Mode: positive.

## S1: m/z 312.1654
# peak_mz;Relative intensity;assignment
267.144;71;C11H23O7+
248.901;59;
240.153;86;
239.149;430;C10H23O6+
177.112;51;C8H17O4+
133.086;321;C6H13O3+
131.070;42;C6H11O3+
103.075;63;C5H11O2+
92.040;43;
90.977;120;
89.060;458;C4H9O2+
87.044;75;C4H7O2+
83.061;57;
82.082;43;
74.097;62;
73.076;50;
73.029;999;C3H5O2+
Result: Ion C12H26NO8+, likely [M+NH4]+ of C12H22O8; structure open. Class: Carboxylic acids and derivatives. (p = 0.74). It comes off at 0.9 min.
Candidates for C12H22O8 [M+NH4]+, with the chance of each: O=COCCOCCOCCOCCOCCOC=O (in silico) (18%) | something else (82%)

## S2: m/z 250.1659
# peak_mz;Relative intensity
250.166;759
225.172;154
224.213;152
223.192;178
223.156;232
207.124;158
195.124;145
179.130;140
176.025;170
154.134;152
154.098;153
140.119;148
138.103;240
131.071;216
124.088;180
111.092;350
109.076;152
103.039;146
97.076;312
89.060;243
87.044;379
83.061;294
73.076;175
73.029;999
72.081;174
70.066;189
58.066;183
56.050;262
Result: Neutral losses: HCN to 223.156. Low-mass fragments fit 154.134 C8H16N3+, 154.098 C7H12N3O+, 131.071 C6H11O3+, 111.092 C6H11N2+, 109.076 C6H9N2+, 103.039 C4H7O3+, 97.076 C5H9N2+, 89.060 C4H9O2+, 87.044 C4H7O2+, 83.061 C4H7N2+, 73.076 C3H9N2+, 73.029 C3H5O2+, 72.081 C4H10N+, 70.066 C4H8N+, 58.066 C3H8N+, 56.050 C3H6N+. Commonly read as 89.060 (polyethylene glycol unit), 70.066 (proline immonium), though other structures fit. It comes off at 0.9 min.

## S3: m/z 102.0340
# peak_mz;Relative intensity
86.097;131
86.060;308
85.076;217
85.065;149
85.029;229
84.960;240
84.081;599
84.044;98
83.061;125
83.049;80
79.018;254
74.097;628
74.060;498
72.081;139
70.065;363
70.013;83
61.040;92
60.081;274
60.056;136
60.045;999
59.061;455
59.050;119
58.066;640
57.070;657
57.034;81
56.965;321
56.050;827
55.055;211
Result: Not annotated. It comes off at 0.9 min.

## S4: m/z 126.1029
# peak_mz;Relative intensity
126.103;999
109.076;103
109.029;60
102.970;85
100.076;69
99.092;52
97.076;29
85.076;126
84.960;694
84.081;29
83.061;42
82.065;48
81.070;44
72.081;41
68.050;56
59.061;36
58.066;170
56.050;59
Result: Ion C6H12N3+, likely [M+H]+ of C6H11N3; structure open. It comes off at 1.0 min.

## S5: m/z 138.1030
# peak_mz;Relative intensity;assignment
138.103;999;C7H12N3+ (precursor)
128.951;22;
122.097;20;
122.072;41;C6H8N3+
121.076;20;C7H9N2+
116.966;36;
112.087;24;C5H10N3+
112.076;15;
111.969;54;
111.092;73;C6H11N2+
110.071;90;C5H8N3+
99.092;16;C5H11N2+
98.071;15;C4H8N3+
97.076;60;C5H9N2+
97.063;16;
95.060;28;C5H7N2+
94.065;18;C6H8N+
93.070;15;
84.081;14;C5H10N+
83.061;86;C4H7N2+
82.065;27;C5H8N+
81.045;27;C4H5N2+
79.021;158;
71.061;80;C3H7N2+
70.066;18;C4H8N+
68.050;14;C4H6N+
58.066;18;C3H8N+
56.050;47;C3H6N+
Result: Best ion formula, uncertain: C7H12N3+. The call may need more than this one scan. (p = 0.83). It comes off at 1.0 min.

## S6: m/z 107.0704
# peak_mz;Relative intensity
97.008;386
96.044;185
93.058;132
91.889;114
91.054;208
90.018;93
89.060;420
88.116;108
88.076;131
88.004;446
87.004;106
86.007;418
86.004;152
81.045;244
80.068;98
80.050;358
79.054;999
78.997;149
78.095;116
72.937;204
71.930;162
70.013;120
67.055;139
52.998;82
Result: Composition C4H11O3+; not identified further. Much of the strong signal is not assigned to this ion. It comes off at 1.0 min.

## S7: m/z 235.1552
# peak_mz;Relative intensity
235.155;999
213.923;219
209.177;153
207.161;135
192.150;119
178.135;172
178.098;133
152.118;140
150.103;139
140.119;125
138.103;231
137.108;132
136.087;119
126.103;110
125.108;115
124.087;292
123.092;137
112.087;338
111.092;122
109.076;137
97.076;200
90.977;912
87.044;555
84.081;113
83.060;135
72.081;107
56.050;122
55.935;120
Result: Neutral losses: CO to 207.161, HNCO to 192.150. Low-mass fragments fit 152.118 C8H14N3+, 150.103 C8H12N3+, 140.119 C7H14N3+, 138.103 C7H12N3+, 137.108 C8H13N2+, 136.087 C7H10N3+, 126.103 C6H12N3+, 125.108 C7H13N2+, 124.087 C6H10N3+, 123.092 C7H11N2+, 112.087 C5H10N3+, 111.092 C6H11N2+, 109.076 C6H9N2+, 97.076 C5H9N2+, 87.044 C4H7O2+, 84.081 C5H10N+, 83.060 C4H7N2+, 72.081 C4H10N+, 56.050 C3H6N+. It comes off at 1.0 min.

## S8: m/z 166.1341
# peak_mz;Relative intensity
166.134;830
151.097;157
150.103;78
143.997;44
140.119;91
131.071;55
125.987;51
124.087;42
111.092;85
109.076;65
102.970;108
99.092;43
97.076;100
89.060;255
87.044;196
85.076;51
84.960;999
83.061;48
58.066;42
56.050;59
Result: Best ion formula, uncertain: C9H16N3+. The call may need more than this one scan. Much of the strong signal is not assigned to this ion. It comes off at 1.0 min.

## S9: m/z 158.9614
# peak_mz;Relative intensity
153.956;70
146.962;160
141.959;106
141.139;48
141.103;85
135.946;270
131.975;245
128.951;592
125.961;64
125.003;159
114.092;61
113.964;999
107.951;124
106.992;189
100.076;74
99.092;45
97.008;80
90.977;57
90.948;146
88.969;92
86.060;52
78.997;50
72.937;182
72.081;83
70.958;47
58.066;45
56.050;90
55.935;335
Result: Reads as inorganic or metal-containing ion. (p = 0.80). It comes off at 1.0 min.

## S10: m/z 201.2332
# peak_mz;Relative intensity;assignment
159.969;55;
132.970;41;
131.975;128;
129.147;85;
128.144;999;C8H18N+
115.980;47;
Result: Best ion formula, uncertain: C12H29N2+. (p = 0.51). It comes off at 1.0 min.

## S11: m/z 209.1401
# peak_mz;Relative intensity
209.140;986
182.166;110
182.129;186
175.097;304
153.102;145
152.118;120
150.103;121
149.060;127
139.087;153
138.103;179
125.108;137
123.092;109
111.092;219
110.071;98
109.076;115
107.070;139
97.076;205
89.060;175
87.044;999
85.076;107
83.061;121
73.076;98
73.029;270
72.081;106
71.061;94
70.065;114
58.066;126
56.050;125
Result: Neutral losses: HCN to 182.129. Low-mass fragments fit 153.102 C8H13N2O+, 152.118 C8H14N3+, 150.103 C8H12N3+, 139.087 C7H11N2O+, 138.103 C7H12N3+, 125.108 C7H13N2+, 123.092 C7H11N2+, 111.092 C6H11N2+, 110.071 C5H8N3+, 109.076 C6H9N2+, 107.070 C4H11O3+, 97.076 C5H9N2+, 89.060 C4H9O2+, 85.076 C4H9N2+, 83.061 C4H7N2+, 73.076 C3H9N2+, 72.081 C4H10N+, 71.061 C3H7N2+, 70.065 C4H8N+, 58.066 C3H8N+, 56.050 C3H6N+. Commonly read as 89.060 (polyethylene glycol unit), though other structures fit. It comes off at 1.0 min.

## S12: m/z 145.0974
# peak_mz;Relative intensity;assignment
145.097;999;C6H13N2O2+ (precursor)
128.144;204;
128.107;281;
128.071;150;C6H10NO2+
128.019;99;
127.123;210;
127.087;226;C6H11N2O+
123.965;107;
122.019;177;
121.966;183;
114.092;107;
103.087;371;C4H11N2O+
102.092;111;C5H12NO+
100.112;767;
100.076;324;C5H10NO+
99.044;193;C5H7O2+
86.097;231;C5H12N+
86.060;299;C4H8NO+
85.076;176;C4H9N2+
84.960;145;
73.076;96;C3H9N2+
72.081;348;C4H10N+
72.045;96;C3H6NO+
71.049;91;C4H7O+
70.065;133;C4H8N+
60.045;95;C2H6NO+
58.066;230;C3H8N+
56.050;251;C3H6N+
Result: Ion C6H13N2O2+, likely [M+H]+ of C6H12N2O2; structure open. (p = 0.85). It comes off at 1.0 min.

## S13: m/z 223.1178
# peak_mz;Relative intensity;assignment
200.973;57;
196.145;54;
195.124;48;C8H19O5+
177.957;52;
155.975;63;
152.119;45;
151.097;41;C6H15O4+
141.959;69;
133.086;82;C6H13O3+
113.964;59;
111.092;49;
97.076;56;
89.060;274;C4H9O2+
87.044;45;C4H7O2+
73.029;999;C3H5O2+
Result: Ion C9H19O6+, likely [M+H]+ of C9H18O6; structure open. (p = 0.84). It comes off at 1.1 min.

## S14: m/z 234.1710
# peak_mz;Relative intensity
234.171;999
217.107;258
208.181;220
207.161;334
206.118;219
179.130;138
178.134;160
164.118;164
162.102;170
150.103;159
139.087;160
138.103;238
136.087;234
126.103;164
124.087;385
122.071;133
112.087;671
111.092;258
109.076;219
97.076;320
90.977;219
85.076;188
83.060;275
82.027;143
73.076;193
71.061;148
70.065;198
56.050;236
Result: Tentative formulas, best first: C12H20N5+ (score 0.15, explains 81%). Neutral losses: HCN to 207.161. Low-mass fragments fit 164.118 C9H14N3+, 162.102 C9H12N3+, 150.103 C8H12N3+, 138.103 C7H12N3+, 136.087 C7H10N3+, 126.103 C6H12N3+, 124.087 C6H10N3+, 122.071 C6H8N3+, 112.087 C5H10N3+, 111.092 C6H11N2+, 109.076 C6H9N2+, 97.076 C5H9N2+, 85.076 C4H9N2+, 83.060 C4H7N2+, 73.076 C3H9N2+, 71.061 C3H7N2+, 70.065 C4H8N+, 56.050 C3H6N+. Commonly read as 70.065 (proline immonium), though other structures fit. It comes off at 1.1 min.

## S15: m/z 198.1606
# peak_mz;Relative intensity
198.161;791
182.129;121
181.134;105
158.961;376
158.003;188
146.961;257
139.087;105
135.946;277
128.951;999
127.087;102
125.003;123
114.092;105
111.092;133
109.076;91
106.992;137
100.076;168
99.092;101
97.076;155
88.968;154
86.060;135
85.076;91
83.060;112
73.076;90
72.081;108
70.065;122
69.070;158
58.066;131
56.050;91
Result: Neutral losses: NH3 to 181.134, C3H9N to 139.087. Low-mass fragments fit 139.087 C7H11N2O+, 127.087 C6H11N2O+, 114.092 C6H12NO+, 111.092 C6H11N2+, 109.076 C6H9N2+, 100.076 C5H10NO+, 99.092 C5H11N2+, 97.076 C5H9N2+, 86.060 C4H8NO+, 85.076 C4H9N2+, 83.060 C4H7N2+, 73.076 C3H9N2+, 72.081 C4H10N+, 70.065 C4H8N+, 69.070 C5H9+, 58.066 C3H8N+, 56.050 C3H6N+. It comes off at 1.1 min.

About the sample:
MS platform: Q Exactive
Study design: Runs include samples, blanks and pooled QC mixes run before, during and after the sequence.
Run type: pooled QC
Method: start of sequence
Study: Laboratory UC Berkeley Metabolomics
Tags: metabolomics, LC/MS
